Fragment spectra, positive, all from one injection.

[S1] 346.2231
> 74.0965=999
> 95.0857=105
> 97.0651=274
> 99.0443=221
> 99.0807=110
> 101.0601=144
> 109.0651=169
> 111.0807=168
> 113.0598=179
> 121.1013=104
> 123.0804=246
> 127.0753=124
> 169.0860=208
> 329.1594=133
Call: Tentative composition C17H32NO6+. This scan alone may not settle the call. tR 4.8 min.
Peak formulas, by exact mass: 95.0857 C7H11+; 97.0651 C6H9O+; 99.0443 C5H7O2+; 99.0807 C6H11O+; 101.0601 C5H9O2+; 109.0651 C7H9O+; 111.0807 C7H11O+; 113.0598 C6H9O2+; 121.1013 C9H13+; 123.0804 C8H11O+; 127.0753 C7H11O2+; 169.0860 C9H13O3+

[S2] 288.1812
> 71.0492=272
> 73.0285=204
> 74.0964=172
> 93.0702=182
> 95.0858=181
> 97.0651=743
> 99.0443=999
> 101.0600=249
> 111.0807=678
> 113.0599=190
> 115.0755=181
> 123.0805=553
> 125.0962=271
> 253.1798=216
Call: Ion C14H26NO5+, likely [M+NH4]+ of C14H22O5; structure open. tR 4.9 min.
Peak formulas, by exact mass: 71.0492 C4H7O+; 73.0285 C3H5O2+; 93.0702 C7H9+; 95.0858 C7H11+; 97.0651 C6H9O+; 99.0443 C5H7O2+; 101.0600 C5H9O2+; 111.0807 C7H11O+; 113.0599 C6H9O2+; 115.0755 C6H11O2+; 123.0805 C8H11O+; 125.0962 C8H13O+

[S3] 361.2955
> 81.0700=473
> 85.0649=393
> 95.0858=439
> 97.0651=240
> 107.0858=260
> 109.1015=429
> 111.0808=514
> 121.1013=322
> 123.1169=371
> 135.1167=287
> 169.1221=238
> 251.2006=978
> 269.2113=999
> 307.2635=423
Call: Ion C20H41O5+, likely [M+H]+ of C20H40O5; structure open. This scan alone may not settle the call. tR 5.0 min.
Peak formulas, by exact mass: 81.0700 C6H9+; 85.0649 C5H9O+; 95.0858 C7H11+; 97.0651 C6H9O+; 107.0858 C8H11+; 109.1015 C8H13+; 111.0808 C7H11O+; 121.1013 C9H13+; 123.1169 C9H15+; 135.1167 C10H15+; 169.1221 C10H17O2+; 307.2635 C20H35O2+

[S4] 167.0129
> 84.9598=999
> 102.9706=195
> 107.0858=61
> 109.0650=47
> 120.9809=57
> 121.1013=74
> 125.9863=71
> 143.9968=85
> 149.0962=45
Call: Reads as inorganic or metal-containing ion. tR 5.0 min.

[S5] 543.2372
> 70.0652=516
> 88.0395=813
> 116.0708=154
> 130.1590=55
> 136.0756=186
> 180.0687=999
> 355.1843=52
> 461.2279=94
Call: Fragments with one fitting formula: 130.1590 C8H20N+, 116.0708 C5H10NO2+, 88.0395 C3H6NO2+, 70.0652 C4H8N+. Ranked ion formulas (unconfirmed): C25H39N2O9S+ (98% of fragment height). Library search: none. tR 5.0 min.

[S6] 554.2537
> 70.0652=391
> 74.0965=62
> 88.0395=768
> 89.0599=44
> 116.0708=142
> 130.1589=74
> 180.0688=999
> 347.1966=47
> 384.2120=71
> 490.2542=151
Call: Fragments with one fitting formula: 130.1589 C8H20N+, 116.0708 C5H10NO2+, 88.0395 C3H6NO2+, 74.0965 C4H12N+, 70.0652 C4H8N+. Ranked ion formulas (unconfirmed): C26H40N3O8S+ (100% of fragment height). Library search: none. tR 5.1 min.

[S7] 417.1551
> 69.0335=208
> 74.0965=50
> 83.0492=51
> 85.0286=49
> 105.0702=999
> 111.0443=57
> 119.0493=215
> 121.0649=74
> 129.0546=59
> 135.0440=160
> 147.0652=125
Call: Ion C22H25O8+, likely [M+H]+ of C22H24O8; structure open. tR 5.1 min.
Peak formulas, by exact mass: 69.0335 C4H5O+; 83.0492 C5H7O+; 85.0286 C4H5O2+; 105.0702 C8H9+; 111.0443 C6H7O2+; 119.0493 C8H7O+; 121.0649 C8H9O+; 129.0546 C6H9O3+; 135.0440 C8H7O2+; 147.0652 C6H11O4+

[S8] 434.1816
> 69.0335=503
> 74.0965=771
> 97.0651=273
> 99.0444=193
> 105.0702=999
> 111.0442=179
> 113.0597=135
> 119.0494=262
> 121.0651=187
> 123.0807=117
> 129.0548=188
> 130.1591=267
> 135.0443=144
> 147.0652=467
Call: Tentative composition C22H28NO8+. tR 5.1 min.
Peak formulas, by exact mass: 69.0335 C4H5O+; 97.0651 C6H9O+; 99.0444 C5H7O2+; 105.0702 C8H9+; 111.0442 C6H7O2+; 113.0597 C6H9O2+; 119.0494 C8H7O+; 121.0651 C8H9O+; 123.0807 C8H11O+; 129.0548 C6H9O3+; 135.0443 C8H7O2+; 147.0652 C6H11O4+

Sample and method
Species named by the depositors: Cyanobacteria
MS platform: Q Exactive
Study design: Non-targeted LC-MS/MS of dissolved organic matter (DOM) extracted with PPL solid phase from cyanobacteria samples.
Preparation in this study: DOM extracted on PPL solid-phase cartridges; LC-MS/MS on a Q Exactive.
Extract: PPL solid phase extraction
Material: dissolved organic matter PPL extract
Dataset: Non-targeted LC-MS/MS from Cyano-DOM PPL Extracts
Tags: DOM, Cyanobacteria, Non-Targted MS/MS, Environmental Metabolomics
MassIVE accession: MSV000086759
